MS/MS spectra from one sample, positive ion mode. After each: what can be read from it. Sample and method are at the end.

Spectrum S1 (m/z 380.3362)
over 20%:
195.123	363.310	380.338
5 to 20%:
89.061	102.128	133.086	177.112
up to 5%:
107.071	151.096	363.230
Likely 3,6,9,12-Tetraoxatetracosan-1-ol, CCCCCCCCCCCCOCCOCCOCCOCCO or a close isomer (C20H42O5, [M+NH4]+). Class: Organooxygen compounds. Confidence 0.79. Retention 102 s.
Ranked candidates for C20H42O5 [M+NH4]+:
  3,6,9,12-Tetraoxatetracosan-1-ol, CCCCCCCCCCCCOCCOCCOCCOCCO, p=0.79
  2-[2-[2-[2-(3-methylundecoxy)ethoxy]ethoxy]ethoxy]ethanol, CCCCCCCCC(C)CCOCCOCCOCCOCCO, p=0.04
  none of these, p=0.17
Assigned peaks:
  m/z 195.123 C8H19O5+
  m/z 363.310 C20H43O5+ (NH3 lost)
  m/z 380.338 precursor

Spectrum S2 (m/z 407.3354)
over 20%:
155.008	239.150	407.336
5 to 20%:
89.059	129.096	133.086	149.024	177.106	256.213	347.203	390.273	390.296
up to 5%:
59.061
Tentatively Laureth-5, CCCCCCCCCCCCOCCOCCOCCOCCOCCO or a related isomer (C22H46O6, [M+H]+). A better scan would help confirm this. Confidence 0.67. Retention 102 s.
Ranked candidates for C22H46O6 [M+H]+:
  Laureth-5, CCCCCCCCCCCCOCCOCCOCCOCCOCCO, p=0.31
  none of these, p=0.69
Assigned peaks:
  m/z 239.150 C10H23O6+
  m/z 407.336 precursor

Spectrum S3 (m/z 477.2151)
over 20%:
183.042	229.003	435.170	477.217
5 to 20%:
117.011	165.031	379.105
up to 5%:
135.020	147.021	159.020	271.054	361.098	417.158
Tentative composition C22H39O7P2+. Class: Benzene and substituted derivatives. Confidence 0.74. Retention 103 s.
Assigned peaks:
  m/z 147.021 C5H8O3P+
  m/z 165.031 C5H10O4P+
  m/z 229.003 C5H11O6P2+
  m/z 435.170 C19H33O7P2+ (C3H6 lost)
  m/z 477.217 precursor

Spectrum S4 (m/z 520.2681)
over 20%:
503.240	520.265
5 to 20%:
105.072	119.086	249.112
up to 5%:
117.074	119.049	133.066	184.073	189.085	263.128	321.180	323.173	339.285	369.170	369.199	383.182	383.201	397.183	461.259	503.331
Tentative composition C31H38NO6+. Confidence 0.58. Retention 104 s.
Assigned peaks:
  m/z 119.086 C9H11+
  m/z 249.112 C14H17O4+
  m/z 369.170 C22H25O5+
  m/z 503.240 C31H35O6+ (NH3 lost)
  m/z 520.265 precursor

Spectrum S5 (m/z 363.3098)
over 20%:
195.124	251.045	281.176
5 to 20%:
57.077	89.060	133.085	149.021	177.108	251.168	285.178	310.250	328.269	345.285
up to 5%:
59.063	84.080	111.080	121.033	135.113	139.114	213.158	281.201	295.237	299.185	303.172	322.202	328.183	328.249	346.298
Tentatively 3,6,9,12-Tetraoxatetracosan-1-ol, CCCCCCCCCCCCOCCOCCOCCOCCO or a related isomer (C20H42O5, [M+H]+). A better scan would help confirm this. Confidence 0.59. Retention 105 s.
Ranked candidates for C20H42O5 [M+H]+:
  3,6,9,12-Tetraoxatetracosan-1-ol, CCCCCCCCCCCCOCCOCCOCCOCCO, p=0.40
  2-[2-[2-[2-(4-methylundecoxy)ethoxy]ethoxy]ethoxy]ethanol, CCCCCCCC(C)CCCOCCOCCOCCOCCO, p=0.04
  2-[2-[2-[2-(3-methylundecoxy)ethoxy]ethoxy]ethoxy]ethanol, CCCCCCCCC(C)CCOCCOCCOCCOCCO, p=0.04
  2-[2-[2-[2-(2-methylundecoxy)ethoxy]ethoxy]ethoxy]ethanol, CCCCCCCCCC(C)COCCOCCOCCOCCO, p=0.04
  2-[2-[2-(2-dodecan-2-yloxyethoxy)ethoxy]ethoxy]ethanol, CCCCCCCCCCC(C)OCCOCCOCCOCCO, p=0.04
  none of these, p=0.44
Assigned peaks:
  m/z 111.080 C7H11O+
  m/z 195.124 C8H19O5+

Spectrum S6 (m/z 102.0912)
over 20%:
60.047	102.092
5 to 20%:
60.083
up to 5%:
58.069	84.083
Tentative composition C5H12NO+. Retention 107 s.

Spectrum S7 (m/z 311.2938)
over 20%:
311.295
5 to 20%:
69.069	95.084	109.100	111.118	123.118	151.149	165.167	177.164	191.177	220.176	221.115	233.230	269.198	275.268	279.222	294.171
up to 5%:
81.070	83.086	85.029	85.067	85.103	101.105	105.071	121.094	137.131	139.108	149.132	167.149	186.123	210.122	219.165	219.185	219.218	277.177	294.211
Ion formula C20H39O2+; adduct and structure open. Retention 107 s.

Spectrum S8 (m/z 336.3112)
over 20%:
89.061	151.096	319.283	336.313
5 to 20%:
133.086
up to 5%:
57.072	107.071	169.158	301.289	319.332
Likely Triethylene Glycol Monododecyl Ether, CCCCCCCCCCCCOCCOCCOCCO or a close isomer (C18H38O4, [M+NH4]+). Class: Organooxygen compounds. Confidence 0.80. Retention 108 s.
Ranked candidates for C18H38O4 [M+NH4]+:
  Triethylene Glycol Monododecyl Ether, CCCCCCCCCCCCOCCOCCOCCO, p=0.80
  2-[2-[2-(10-methylundecoxy)ethoxy]ethoxy]ethanol, CC(C)CCCCCCCCCOCCOCCOCCO, p=0.03
  none of these, p=0.17
Assigned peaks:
  m/z 151.096 C6H15O4+
  m/z 319.283 C18H39O4+ (NH3 lost)
  m/z 336.313 precursor

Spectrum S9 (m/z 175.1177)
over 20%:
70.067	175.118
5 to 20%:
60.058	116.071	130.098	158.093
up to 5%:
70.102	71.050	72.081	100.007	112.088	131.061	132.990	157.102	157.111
Tentative composition C6H15N4O2+. A better scan would help confirm this. Retention 110 s.

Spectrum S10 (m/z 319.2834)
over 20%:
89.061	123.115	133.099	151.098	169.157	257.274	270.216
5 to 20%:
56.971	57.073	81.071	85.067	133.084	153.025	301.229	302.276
Tentative composition C18H39O4+. A better scan would help confirm this. Retention 110 s.

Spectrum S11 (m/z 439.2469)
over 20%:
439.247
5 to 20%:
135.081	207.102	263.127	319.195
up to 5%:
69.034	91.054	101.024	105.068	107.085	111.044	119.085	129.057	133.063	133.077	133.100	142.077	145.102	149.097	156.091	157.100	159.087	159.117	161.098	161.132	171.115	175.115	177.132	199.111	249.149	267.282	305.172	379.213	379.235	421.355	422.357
Small ions: 161.132 C12H17+, 159.117 C12H15+, 149.097 C10H13O+, 145.102 C11H13+, 119.085 C9H11+, 107.085 C8H11+. Retention 111 s.

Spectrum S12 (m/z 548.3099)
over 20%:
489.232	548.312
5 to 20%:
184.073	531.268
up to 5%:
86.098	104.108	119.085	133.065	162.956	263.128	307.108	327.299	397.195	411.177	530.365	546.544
Small ions: 119.085 C9H11+, 104.108 C5H14NO+. Retention 111 s.

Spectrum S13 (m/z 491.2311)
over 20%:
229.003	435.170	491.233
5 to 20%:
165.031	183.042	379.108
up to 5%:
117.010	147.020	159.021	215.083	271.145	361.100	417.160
Tentative composition C23H41O7P2+. Class: Benzene and substituted derivatives. Confidence 0.59. Retention 113 s.
Assigned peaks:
  m/z 147.020 C5H8O3P+
  m/z 165.031 C5H10O4P+
  m/z 229.003 C5H11O6P2+
  m/z 379.108 C15H25O7P2+
  m/z 435.170 C19H33O7P2+ (C4H8 lost)
  m/z 491.233 precursor

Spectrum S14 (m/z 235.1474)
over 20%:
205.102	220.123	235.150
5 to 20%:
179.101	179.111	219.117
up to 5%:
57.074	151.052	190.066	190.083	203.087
Ion formula C18H19+; adduct and structure open. Possibly formed in the source. Retention 115 s.

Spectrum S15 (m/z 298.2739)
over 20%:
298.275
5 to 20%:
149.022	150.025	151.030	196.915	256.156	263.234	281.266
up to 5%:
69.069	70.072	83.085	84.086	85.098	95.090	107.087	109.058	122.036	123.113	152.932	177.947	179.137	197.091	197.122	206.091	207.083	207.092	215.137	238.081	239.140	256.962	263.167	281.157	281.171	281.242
Tentative composition C18H36NO2+. Retention 115 s.

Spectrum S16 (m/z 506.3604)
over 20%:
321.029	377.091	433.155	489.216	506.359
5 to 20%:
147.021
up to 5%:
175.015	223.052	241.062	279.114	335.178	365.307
Tentative composition C26H53NO6P+. Some main peaks are unassigned, so the spectrum may be mixed. Retention 120 s.

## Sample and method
Run type: pooled QC
Data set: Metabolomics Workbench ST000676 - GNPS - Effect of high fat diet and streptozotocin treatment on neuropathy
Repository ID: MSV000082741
